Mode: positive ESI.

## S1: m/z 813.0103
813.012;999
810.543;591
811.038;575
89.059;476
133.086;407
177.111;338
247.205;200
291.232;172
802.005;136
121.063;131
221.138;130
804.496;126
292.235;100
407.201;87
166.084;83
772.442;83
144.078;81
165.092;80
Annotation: By mass alone: 89.059 C4H9O2+. RT = 6.3 min

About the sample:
Sample origin: Homo sapiens
MS platform: maXis impact HD
Run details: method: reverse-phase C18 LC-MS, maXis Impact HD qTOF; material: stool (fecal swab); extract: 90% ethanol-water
Study: American Gut Phase 1 - Metabolomics
